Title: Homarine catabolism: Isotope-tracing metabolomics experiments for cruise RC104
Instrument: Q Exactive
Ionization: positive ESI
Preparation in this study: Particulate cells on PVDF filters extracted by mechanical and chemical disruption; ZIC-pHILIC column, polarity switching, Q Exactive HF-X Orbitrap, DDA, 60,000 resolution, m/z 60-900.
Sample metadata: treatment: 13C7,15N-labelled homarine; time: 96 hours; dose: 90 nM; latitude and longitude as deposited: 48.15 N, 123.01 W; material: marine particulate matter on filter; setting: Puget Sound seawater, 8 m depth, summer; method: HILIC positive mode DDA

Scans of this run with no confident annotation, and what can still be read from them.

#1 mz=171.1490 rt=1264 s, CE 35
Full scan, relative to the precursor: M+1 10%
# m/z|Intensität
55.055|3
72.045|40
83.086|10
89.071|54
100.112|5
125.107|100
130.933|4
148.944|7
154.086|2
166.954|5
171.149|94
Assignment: Likely formula C9H18N2O ([M+H]+, ion C9H19N2O+). This scan alone may not settle the call. Estimated probability 0.88.
Assigned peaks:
  72.045: C3H6NO+ (C6H13N lost)
  83.086: C6H11+ (C3H8N2O lost)
  89.071: C3H9N2O+ (C6H10 lost)
  100.112: C6H14N+ (C3H5NO lost)
  125.107: C7H13N2+ (C2H6O lost)
  171.149: C9H19N2O+ (precursor)
Candidates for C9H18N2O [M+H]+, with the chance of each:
  0.18 3-Cyclohexyl-1,1-dimethylurea, CN(C)C(=O)NC1CCCCC1
  0.82 not listed

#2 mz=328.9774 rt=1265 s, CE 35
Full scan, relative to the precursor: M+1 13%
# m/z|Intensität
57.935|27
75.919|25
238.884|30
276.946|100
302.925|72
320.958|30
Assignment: Likely inorganic or metal-containing ion. Estimated probability 0.65.

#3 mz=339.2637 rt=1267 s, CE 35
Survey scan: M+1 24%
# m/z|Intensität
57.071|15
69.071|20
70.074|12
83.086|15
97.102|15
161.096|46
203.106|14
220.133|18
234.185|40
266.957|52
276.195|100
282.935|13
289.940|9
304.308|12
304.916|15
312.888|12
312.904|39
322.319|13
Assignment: Small ions: 97.102 C7H13+, 83.086 C6H11+, 69.071 C5H9+. Formula: undetermined. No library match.

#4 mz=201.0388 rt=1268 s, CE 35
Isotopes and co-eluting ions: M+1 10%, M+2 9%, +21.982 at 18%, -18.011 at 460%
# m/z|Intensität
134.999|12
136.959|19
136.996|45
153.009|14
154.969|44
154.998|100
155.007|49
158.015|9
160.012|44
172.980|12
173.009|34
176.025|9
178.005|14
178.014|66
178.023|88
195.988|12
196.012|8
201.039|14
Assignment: Losses from the precursor: C2H4 to 173.009, C2H6O to 154.998. Small ions: 173.009 C6H5O6+. Formula: undetermined. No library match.

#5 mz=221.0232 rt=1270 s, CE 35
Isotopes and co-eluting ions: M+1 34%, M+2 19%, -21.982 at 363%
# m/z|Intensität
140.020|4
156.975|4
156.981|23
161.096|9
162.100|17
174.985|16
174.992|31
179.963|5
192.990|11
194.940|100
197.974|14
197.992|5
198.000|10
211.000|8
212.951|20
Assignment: Likely inorganic or metal-containing ion. Estimated probability 0.80.

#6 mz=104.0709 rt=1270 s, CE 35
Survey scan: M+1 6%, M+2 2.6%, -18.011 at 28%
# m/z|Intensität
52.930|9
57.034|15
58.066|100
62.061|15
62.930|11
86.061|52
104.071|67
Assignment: [M+H]+ of C4H9NO2; a weak lead is 3-aminoisobutanoic acid, CC(CN)C(=O)O or something close to it. Estimated probability 0.57.
Assigned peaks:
  57.034: C3H5O+ (CH5NO lost)
  58.066: C3H8N+ (CH2O2 lost)
  62.061: C2H8NO+ (C2H2O lost)
  86.061: C4H8NO+ (H2O lost)
  104.071: C4H10NO2+ (precursor)
Candidates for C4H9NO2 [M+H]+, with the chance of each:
  0.35 3-aminoisobutanoic acid, CC(CN)C(=O)O
  0.65 not listed

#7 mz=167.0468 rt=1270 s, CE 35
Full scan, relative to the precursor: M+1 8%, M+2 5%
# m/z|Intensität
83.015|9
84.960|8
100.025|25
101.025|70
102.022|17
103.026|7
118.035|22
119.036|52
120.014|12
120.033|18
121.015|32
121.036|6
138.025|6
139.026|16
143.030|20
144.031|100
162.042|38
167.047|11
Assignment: Formula: undetermined. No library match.

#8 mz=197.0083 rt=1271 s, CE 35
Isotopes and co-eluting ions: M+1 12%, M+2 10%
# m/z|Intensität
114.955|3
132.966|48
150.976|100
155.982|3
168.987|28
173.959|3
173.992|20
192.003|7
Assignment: Likely inorganic or metal-containing ion. Estimated probability 0.80.

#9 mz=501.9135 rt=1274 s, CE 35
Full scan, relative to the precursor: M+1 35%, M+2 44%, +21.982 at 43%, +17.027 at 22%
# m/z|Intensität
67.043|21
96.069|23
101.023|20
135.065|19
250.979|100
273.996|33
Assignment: Likely inorganic or metal-containing ion. This scan alone may not settle the call. Estimated probability 0.78.

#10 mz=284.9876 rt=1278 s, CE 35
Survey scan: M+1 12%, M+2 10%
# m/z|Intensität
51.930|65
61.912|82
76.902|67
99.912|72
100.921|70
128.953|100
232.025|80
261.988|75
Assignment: Likely inorganic or metal-containing ion. Estimated probability 0.65.

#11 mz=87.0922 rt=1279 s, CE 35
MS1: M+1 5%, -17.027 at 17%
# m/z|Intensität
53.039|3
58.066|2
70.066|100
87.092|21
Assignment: Likely formula C4H10N2 ([M+H]+, ion C4H11N2+). Estimated probability 0.85.
Assigned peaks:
  70.066: C4H8N+ (NH3 lost)
  87.092: C4H11N2+ (precursor)
Candidates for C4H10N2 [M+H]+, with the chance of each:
  0.11 2-methylprop-1-ene-1,1-diamine, CC(C)=C(N)N
  0.04 1-imino-2-methylpropan-2-amine, CC(C)(N)C=N
  0.04 but-3-ene-1,1-diamine, C=CCC(N)N
  0.04 2-(methylideneamino)propan-2-amine, C=NC(C)(C)N
  0.03 pyrrolidin-3-amine, NC1CCNC1
  0.74 not listed

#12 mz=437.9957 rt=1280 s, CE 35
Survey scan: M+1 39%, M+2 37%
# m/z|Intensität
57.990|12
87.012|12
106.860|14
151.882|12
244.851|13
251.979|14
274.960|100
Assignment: Likely inorganic or metal-containing ion. Estimated probability 0.65.

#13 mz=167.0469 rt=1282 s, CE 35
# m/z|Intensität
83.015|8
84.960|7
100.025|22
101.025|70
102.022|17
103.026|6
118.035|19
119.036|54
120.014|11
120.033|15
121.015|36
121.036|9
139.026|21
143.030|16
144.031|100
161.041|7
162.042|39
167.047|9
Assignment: Formula: undetermined. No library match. The spectrum may be mixed.

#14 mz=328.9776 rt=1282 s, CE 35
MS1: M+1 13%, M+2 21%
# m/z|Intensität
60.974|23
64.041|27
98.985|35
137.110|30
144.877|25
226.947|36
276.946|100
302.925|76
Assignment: Likely inorganic or metal-containing ion. Estimated probability 0.65.

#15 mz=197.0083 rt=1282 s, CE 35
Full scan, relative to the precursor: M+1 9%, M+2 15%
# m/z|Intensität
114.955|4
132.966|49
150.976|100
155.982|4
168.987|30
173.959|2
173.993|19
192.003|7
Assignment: Likely inorganic or metal-containing ion. Estimated probability 0.80.

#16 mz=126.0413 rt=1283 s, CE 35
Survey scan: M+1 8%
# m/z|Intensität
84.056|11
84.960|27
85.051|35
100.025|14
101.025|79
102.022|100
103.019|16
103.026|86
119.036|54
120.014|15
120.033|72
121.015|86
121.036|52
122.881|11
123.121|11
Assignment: Formula: undetermined. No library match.

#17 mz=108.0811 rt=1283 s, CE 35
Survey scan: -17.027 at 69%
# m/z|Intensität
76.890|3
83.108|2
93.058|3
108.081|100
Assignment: Tentative composition C7H10N+. Possibly formed in the source.

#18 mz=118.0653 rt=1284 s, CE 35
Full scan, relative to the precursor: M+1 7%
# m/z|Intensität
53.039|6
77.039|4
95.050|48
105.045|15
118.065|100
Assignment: Tentative composition C8H8N+.

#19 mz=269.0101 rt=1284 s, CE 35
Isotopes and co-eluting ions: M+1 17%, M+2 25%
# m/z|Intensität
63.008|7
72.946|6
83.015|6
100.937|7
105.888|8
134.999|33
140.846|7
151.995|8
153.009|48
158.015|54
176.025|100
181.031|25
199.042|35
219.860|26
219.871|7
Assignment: Likely metal adduct ion. Estimated probability 0.51.

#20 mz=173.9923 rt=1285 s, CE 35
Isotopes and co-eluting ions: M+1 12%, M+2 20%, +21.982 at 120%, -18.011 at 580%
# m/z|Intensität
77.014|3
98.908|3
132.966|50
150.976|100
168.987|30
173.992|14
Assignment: Likely inorganic or metal-containing ion. Estimated probability 0.80.

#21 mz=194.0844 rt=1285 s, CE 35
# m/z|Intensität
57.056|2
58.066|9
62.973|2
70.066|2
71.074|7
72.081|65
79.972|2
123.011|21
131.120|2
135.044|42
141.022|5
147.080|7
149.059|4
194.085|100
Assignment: Tentative composition C7H16NO3S+. Estimated probability 0.77.
Assigned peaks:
  58.066: C3H8N+ (C4H8O3S lost)
  72.081: C4H10N+ (C3H6O3S lost)
  123.011: C3H7O3S+ (C4H9N lost)
  194.085: C7H16NO3S+ (precursor)

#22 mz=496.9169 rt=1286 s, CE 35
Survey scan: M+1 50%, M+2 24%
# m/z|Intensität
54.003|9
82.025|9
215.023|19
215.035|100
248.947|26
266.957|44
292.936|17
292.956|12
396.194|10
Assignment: Likely inorganic or metal-containing ion. This scan alone may not settle the call. Estimated probability 0.78.

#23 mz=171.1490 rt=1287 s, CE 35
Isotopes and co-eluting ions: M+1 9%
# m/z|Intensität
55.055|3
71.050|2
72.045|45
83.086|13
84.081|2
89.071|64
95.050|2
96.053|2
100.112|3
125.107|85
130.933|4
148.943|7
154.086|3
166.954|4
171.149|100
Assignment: Likely formula C9H18N2O ([M+H]+, ion C9H19N2O+). This scan alone may not settle the call. Estimated probability 0.76.
Assigned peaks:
  72.045: C3H6NO+ (C6H13N lost)
  83.086: C6H11+ (C3H8N2O lost)
  89.071: C3H9N2O+ (C6H10 lost)
  100.112: C6H14N+ (C3H5NO lost)
  125.107: C7H13N2+ (C2H6O lost)
  171.149: C9H19N2O+ (precursor)

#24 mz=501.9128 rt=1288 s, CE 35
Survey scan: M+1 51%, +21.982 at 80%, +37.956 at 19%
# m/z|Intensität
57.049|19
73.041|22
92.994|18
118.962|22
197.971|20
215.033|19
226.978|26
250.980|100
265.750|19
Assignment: Likely inorganic or metal-containing ion. Estimated probability 0.65.

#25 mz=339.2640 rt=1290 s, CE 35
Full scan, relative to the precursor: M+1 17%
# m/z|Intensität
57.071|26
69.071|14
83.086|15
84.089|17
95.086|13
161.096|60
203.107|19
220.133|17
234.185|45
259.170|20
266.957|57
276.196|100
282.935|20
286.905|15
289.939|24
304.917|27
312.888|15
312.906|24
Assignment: Small ions: 95.086 C7H11+, 83.086 C6H11+, 69.071 C5H9+. Formula: undetermined. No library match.
